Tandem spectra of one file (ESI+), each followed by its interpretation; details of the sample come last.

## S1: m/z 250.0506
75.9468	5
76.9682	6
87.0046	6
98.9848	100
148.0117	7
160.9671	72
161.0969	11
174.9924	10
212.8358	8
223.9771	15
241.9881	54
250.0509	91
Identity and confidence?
Likely inorganic or metal-containing ion. tR 14.1 min.

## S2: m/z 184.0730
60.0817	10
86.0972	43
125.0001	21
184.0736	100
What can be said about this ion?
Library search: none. Formula: undetermined. Fragments with one fitting formula: 86.0972 C5H12N+, 60.0817 C3H10N+. tR 14.1 min.

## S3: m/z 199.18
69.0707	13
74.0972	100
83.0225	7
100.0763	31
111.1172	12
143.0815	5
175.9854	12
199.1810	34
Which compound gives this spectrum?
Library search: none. Formula: undetermined. Fragments with one fitting formula: 111.1172 C8H15+, 100.0763 C5H10NO+, 74.0972 C4H12N+, 69.0707 C5H9+. tR 14.2 min.

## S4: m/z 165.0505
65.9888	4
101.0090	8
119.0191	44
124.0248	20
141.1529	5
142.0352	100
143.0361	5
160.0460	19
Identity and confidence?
Likely magnesium adduct ion: MgC6H9N2O2+. tR 14.2 min.

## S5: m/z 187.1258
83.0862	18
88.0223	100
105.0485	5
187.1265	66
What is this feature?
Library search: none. Formula: undetermined. Fragments with one fitting formula: 83.0862 C6H11+. tR 14.2 min.

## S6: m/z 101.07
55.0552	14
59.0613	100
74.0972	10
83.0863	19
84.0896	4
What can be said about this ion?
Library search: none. Formula: undetermined. Fragments with one fitting formula: 59.0613 C2H7N2+, 55.0552 C4H7+. tR 14.3 min.

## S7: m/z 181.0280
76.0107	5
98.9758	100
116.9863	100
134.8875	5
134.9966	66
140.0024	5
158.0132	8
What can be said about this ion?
Likely calcium adduct ion: CaC6H9N2O2+. tR 14.3 min.

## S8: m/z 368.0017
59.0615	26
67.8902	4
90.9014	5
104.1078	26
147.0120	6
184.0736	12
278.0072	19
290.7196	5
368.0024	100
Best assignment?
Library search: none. Formula: undetermined. Fragments with one fitting formula: 104.1078 C5H14NO+, 59.0615 C2H7N2+. Commonly read as 104.1078 (choline), though other structures fit. tR 14.3 min.

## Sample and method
Organism or sample type: Microbacterium_sp
Acquired on: Q Exactive
Preparation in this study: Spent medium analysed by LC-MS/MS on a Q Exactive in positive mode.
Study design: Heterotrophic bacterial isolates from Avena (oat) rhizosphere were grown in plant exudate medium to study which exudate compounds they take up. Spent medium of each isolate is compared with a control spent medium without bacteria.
This injection: strain: URHA0036; method: Q Exactive, positive mode, LC-MS/MS; material: spent medium; treatment: bacterial isolate incubation in plant exudates
Dataset: Avena isolates exudates uptake
Repository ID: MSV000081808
